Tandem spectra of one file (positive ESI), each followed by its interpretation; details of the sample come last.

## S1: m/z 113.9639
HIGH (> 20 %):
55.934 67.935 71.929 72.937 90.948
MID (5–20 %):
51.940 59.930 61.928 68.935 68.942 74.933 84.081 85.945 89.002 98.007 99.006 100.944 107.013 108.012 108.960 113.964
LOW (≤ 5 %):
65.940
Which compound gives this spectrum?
Reads as inorganic or metal-containing ion. This scan alone may not settle the call. It comes off at 1488 s.

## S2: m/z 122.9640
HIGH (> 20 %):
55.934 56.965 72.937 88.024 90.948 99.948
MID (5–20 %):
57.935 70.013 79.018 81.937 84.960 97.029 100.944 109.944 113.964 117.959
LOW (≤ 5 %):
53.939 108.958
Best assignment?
Likely iron adduct ion: FeC3H3N2+. It comes off at 1492 s.

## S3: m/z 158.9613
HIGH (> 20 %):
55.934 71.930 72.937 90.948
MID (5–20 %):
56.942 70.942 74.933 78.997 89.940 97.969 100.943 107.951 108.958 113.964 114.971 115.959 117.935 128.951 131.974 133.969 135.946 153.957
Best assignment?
Reads as inorganic or metal-containing ion. It comes off at 1500 s.

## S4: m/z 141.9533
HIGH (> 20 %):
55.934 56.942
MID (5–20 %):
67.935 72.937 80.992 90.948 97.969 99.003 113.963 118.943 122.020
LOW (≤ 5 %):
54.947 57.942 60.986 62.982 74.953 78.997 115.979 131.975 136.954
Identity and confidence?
Reads as inorganic or metal-containing ion. It comes off at 1505 s.

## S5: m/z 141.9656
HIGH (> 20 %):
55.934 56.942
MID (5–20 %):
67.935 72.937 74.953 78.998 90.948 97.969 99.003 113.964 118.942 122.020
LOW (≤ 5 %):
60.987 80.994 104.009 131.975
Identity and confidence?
Reads as inorganic or metal-containing ion. It comes off at 1516 s.

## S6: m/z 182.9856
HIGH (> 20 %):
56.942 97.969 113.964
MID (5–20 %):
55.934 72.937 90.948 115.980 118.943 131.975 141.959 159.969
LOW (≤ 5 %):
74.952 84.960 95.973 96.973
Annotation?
Reads as inorganic or metal-containing ion. It comes off at 1575 s.

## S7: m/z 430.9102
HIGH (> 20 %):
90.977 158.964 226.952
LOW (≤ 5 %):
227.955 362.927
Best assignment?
Reads as inorganic or metal-containing ion. It comes off at 1681 s.

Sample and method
Mass spectrometer: impact II
Sample metadata: run type: standard; material: standard mixture of 134 endogenous metabolites; dose: Low concentration; method: reversed-phase, positive mode
Dataset: MetaboLights MTBLS1572 - GNPS Comparison of Full-Scan, Data-Dependent, and Data-Independent Acquisition Modes in Liquid Chromatography-Mass Spectrometry Based Untargeted Metabolomics.
